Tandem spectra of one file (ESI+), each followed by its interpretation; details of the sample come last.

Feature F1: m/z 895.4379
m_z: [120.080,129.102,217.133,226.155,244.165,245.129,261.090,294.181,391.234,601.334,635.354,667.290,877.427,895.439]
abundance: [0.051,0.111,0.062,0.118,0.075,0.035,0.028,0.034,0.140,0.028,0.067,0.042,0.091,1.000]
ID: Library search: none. No formula scored well. Mass differences fit H2O to 877.427. Small ions: 129.102 C6H13N2O+, 120.080 C8H10N+. Possible markers: 120.080 (phenylalanine immonium). Eluted at 6.6 min.

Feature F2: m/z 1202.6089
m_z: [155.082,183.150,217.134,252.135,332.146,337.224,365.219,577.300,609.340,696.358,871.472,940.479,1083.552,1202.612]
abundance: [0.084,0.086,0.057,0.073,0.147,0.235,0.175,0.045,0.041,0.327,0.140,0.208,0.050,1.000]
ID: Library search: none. No formula scored well. Small ions: 155.082 C7H11N2O2+. Eluted at 6.6 min.

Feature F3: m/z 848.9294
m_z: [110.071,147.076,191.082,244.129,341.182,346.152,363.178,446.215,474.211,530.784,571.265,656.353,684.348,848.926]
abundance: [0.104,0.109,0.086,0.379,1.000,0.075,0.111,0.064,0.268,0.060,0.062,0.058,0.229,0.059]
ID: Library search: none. No formula scored well. Small ions: 147.076 C5H11N2O3+, 110.071 C5H8N3+. Eluted at 6.7 min.

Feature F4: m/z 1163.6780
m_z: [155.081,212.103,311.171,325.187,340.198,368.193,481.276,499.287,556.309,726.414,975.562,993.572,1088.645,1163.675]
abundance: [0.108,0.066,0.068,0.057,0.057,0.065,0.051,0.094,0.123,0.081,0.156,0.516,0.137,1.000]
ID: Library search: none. No formula scored well. Mass differences fit C2H5NO2 to 1088.645. Small ions: 155.081 C7H11N2O2+. Eluted at 6.7 min.

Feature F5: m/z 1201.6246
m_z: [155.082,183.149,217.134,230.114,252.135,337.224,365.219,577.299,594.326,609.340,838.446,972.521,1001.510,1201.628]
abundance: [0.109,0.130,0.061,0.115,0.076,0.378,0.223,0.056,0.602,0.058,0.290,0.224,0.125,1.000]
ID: Likely formula C59H84N12O15 ([M+H]+, ion C59H85N12O15+). This scan alone may not settle the call. Eluted at 6.8 min.
Peak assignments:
1201.628 C59H85N12O15+ (precursor)
337.224 C17H29N4O3+
252.135 C12H18N3O3+
217.134 C13H17N2O+
183.149 C10H19N2O+
155.082 C7H11N2O2+

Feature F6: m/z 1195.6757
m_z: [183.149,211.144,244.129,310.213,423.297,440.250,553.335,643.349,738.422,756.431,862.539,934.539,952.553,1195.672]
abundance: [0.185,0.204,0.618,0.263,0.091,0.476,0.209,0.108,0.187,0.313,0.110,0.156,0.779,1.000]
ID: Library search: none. No formula scored well. Eluted at 7.3 min.

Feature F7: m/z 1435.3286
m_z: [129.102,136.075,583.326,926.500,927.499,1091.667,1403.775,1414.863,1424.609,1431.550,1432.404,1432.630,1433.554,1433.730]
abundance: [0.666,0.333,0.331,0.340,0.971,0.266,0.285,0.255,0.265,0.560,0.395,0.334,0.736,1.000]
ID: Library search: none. No formula scored well. Small ions: 136.075 C8H10NO+, 129.102 C6H13N2O+. Possible markers: 136.075 (tyrosine immonium). Eluted at 7.7 min.

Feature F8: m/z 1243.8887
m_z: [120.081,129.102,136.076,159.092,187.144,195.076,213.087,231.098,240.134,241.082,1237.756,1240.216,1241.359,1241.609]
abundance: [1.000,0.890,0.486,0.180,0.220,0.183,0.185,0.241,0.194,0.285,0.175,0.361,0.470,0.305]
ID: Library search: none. No formula scored well. Small ions: 159.092 C10H11N2+, 136.076 C8H10NO+, 129.102 C6H13N2O+, 120.081 C8H10N+. Possible markers: 159.092 (tryptophan immonium), 136.076 (tyrosine immonium), 120.081 (phenylalanine immonium). Eluted at 7.8 min.

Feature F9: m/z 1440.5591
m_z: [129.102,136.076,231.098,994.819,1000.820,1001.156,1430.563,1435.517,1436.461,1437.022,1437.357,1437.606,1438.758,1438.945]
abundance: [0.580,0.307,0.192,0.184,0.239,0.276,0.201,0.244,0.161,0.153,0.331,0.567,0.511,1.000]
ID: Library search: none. No formula scored well. Small ions: 136.076 C8H10NO+, 129.102 C6H13N2O+. Possible markers: 136.076 (tyrosine immonium). Eluted at 7.8 min.

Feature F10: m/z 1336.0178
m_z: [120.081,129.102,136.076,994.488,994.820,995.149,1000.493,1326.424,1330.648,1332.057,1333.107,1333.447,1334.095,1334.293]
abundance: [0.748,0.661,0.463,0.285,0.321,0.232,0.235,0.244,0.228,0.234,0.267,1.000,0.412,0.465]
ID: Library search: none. No formula scored well. Small ions: 136.076 C8H10NO+, 129.102 C6H13N2O+, 120.081 C8H10N+. Possible markers: 136.076 (tyrosine immonium), 120.081 (phenylalanine immonium). Eluted at 7.8 min.

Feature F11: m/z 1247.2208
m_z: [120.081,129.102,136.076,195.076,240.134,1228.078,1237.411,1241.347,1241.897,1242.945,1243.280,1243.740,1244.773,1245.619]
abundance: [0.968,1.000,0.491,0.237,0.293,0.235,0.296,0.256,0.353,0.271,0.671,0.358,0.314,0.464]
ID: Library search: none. No formula scored well. Small ions: 136.076 C8H10NO+, 129.102 C6H13N2O+, 120.081 C8H10N+. Possible markers: 136.076 (tyrosine immonium), 120.081 (phenylalanine immonium). Eluted at 7.9 min.

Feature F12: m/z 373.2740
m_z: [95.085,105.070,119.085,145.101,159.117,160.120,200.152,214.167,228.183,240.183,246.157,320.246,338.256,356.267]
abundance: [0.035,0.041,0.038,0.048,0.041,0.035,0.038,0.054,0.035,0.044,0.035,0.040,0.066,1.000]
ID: Ion formula C24H37O3+; adduct and structure open. Some main peaks are unassigned, so the spectrum may be mixed. Eluted at 8.0 min.

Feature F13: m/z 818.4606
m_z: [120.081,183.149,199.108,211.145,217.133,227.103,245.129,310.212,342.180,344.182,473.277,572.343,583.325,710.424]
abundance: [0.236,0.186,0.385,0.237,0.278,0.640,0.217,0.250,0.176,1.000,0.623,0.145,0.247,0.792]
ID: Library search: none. No formula scored well. Small ions: 120.081 C8H10N+. Possible markers: 120.081 (phenylalanine immonium). Eluted at 8.1 min.

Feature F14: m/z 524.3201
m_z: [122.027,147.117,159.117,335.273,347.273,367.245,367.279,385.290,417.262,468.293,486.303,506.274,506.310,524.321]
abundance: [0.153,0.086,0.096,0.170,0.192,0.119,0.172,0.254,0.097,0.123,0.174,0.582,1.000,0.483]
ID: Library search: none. No formula scored well. Mass differences fit H2O to 506.310. Small ions: 159.117 C12H15+, 147.117 C11H15+. Eluted at 8.1 min.

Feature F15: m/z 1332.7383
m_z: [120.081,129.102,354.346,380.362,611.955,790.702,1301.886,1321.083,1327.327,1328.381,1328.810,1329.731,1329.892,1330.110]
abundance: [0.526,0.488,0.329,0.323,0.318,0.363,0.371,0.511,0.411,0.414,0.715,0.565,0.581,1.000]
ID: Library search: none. No formula scored well. Small ions: 129.102 C6H13N2O+, 120.081 C8H10N+. Possible markers: 120.081 (phenylalanine immonium). Eluted at 8.3 min.

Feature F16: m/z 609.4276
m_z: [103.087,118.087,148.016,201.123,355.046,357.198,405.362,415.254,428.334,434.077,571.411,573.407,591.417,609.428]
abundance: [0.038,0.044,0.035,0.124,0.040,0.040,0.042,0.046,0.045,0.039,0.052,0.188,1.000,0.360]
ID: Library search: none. No formula scored well. Mass differences fit H2O to 591.417, 2 H2O to 573.407. Eluted at 8.4 min.

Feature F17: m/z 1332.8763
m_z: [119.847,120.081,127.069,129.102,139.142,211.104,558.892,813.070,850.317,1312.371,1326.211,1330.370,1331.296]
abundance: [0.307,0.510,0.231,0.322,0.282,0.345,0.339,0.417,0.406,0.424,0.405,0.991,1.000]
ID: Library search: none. No formula scored well. Small ions: 129.102 C6H13N2O+, 120.081 C8H10N+. Possible markers: 120.081 (phenylalanine immonium). Eluted at 8.9 min.

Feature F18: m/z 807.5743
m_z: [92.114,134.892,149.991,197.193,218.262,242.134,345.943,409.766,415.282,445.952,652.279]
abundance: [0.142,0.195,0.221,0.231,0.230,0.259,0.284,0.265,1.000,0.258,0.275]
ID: Best ion formula, uncertain: C48H80NaO8+. This scan alone may not settle the call. Some main peaks are unassigned, so the spectrum may be mixed. Eluted at 9.0 min.

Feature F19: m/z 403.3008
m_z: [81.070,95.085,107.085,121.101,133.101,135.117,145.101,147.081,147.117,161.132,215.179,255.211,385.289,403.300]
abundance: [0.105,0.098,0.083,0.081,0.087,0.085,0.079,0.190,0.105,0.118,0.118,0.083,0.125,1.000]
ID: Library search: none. No formula scored well. Mass differences fit H2O to 385.289. Small ions: 161.132 C12H17+, 147.117 C11H15+, 145.101 C11H13+, 135.117 C10H15+, 133.101 C10H13+, 121.101 C9H13+, 107.085 C8H11+, 95.085 C7H11+, 81.070 C6H9+. Eluted at 9.2 min.

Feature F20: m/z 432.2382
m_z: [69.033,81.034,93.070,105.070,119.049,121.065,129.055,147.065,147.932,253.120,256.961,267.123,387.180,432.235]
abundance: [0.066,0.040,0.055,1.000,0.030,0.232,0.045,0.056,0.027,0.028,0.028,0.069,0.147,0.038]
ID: Best ion formula, uncertain: C24H34NO6+. Eluted at 9.4 min.
Peak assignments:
432.235 C24H34NO6+ (precursor)
387.180 C22H27O6+ (loss of C2H7N)
267.123 C14H19O5+ (loss of C10H15NO)
147.065 C6H11O4+
129.055 C6H9O3+
121.065 C8H9O+
105.070 C8H9+
93.070 C7H9+
81.034 C5H5O+
69.033 C4H5O+

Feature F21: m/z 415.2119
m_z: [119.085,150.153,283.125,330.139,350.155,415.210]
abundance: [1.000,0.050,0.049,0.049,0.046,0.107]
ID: Ion formula C24H31O6+; adduct and structure open. This scan alone may not settle the call. Eluted at 10.6 min.
Peak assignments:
415.210 C24H31O6+ (precursor)
119.085 C9H11+
Candidates, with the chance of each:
30% Schizandrin, COc1cc2c(c(OC)c1OC)-c1c(cc(OC)c(OC)c1OC)CC(C)(O)C(C)C2 as [M+H-H2O]+
4% Dimethyldibenzylidene sorbitol, Cc1ccc(C2OC3COC(c4ccc(C)c(C)c4)OC3C(C(O)CO)O2)cc1C as [M+H]+
66% not listed

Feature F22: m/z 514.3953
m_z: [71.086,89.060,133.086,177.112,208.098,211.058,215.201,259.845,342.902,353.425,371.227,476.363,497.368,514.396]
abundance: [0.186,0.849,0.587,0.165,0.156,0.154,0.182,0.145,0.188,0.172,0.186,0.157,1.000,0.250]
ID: Best ion formula, uncertain: C25H56NO9+. Eluted at 10.8 min.
Peak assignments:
514.396 C25H56NO9+ (precursor)
497.368 C25H53O9+ (loss of NH3)
371.227 C16H35O9+ (loss of C9H21N)
215.201 C13H27O2+
208.098 C11H14NO3+
177.112 C8H17O4+
133.086 C6H13O3+
89.060 C4H9O2+
71.086 C5H11+

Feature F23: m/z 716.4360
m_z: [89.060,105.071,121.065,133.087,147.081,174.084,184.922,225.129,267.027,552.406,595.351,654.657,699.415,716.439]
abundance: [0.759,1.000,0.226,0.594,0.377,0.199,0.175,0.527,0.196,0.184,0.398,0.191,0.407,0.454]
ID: Best ion formula, uncertain: C40H62NO10+. Eluted at 11.6 min.
Peak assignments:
716.439 C40H62NO10+ (precursor)
595.351 C35H49NO7+•
147.081 C10H11O+
121.065 C8H9O+
105.071 C8H9+

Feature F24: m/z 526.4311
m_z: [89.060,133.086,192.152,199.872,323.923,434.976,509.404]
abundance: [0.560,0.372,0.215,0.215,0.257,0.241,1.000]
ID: Best ion formula, uncertain: C27H60NO8+. Eluted at 11.9 min.
Peak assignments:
509.404 C27H57O8+ (loss of NH3)

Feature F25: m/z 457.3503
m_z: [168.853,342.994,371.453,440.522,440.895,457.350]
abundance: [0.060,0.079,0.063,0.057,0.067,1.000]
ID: Ion formula C24H50NaO6+; adduct and structure open. Another ion of the same compound would help confirm this. Eluted at 12.2 min.

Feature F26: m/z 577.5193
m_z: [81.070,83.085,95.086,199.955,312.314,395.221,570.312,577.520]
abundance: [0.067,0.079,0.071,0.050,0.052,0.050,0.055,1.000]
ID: Best ion formula, uncertain: C37H69O4+. Likely class: Glycerolipids. Eluted at 13.0 min.
Peak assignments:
577.520 C37H69O4+ (precursor)
95.086 C7H11+
83.085 C6H11+
81.070 C6H9+

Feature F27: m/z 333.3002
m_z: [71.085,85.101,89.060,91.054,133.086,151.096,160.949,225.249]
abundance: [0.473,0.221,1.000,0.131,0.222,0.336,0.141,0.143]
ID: [M+H]+ of C19H40O4; a weak lead is 2-[2-(2-tridecoxyethoxy)ethoxy]ethanol, CCCCCCCCCCCCCOCCOCCOCCO or something close to it. Likely class: Organooxygen compounds. Eluted at 13.0 min.
Peak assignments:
151.096 C6H15O4+ (loss of C13H26)
91.054 C7H7+
85.101 C6H13+
71.085 C5H11+
Candidates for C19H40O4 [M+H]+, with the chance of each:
61% 2-[2-(2-tridecoxyethoxy)ethoxy]ethanol, CCCCCCCCCCCCCOCCOCCOCCO
4% 2-[2-[2-(11-methyldodecoxy)ethoxy]ethoxy]ethanol, CC(C)CCCCCCCCCCOCCOCCOCCO
35% not listed

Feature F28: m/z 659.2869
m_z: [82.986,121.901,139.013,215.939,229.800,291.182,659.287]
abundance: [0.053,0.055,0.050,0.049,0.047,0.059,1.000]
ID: Best ion formula, uncertain: C33H50NaO8P2+. Another ion of the same compound would help confirm this. Eluted at 13.0 min.

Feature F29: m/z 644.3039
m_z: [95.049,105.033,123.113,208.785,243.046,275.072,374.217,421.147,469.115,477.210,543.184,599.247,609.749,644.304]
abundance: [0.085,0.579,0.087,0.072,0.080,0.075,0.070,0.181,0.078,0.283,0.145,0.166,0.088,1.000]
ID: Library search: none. Candidate ion formulas, none certain: C32H47NNaO11+ 0.43. Small ions: 95.049 C6H7O+. Eluted at 13.2 min.

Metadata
Source: Bifidobacterium longum
Mass spectrometer: Orbitrap Fusion Lumos
Preparation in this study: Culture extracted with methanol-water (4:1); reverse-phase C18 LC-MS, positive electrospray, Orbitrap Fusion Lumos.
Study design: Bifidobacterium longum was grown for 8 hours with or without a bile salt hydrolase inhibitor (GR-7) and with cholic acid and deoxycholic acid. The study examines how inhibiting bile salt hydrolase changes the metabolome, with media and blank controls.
Sample metadata: extract: methanol-water (4:1); material: culture; method: C18 reverse phase, positive ESI, Orbitrap Fusion Lumos; time: 8 hours; treatment: GR-7 (bile salt hydrolase inhibitor) with cholic acid and deoxycholic acid
Dataset: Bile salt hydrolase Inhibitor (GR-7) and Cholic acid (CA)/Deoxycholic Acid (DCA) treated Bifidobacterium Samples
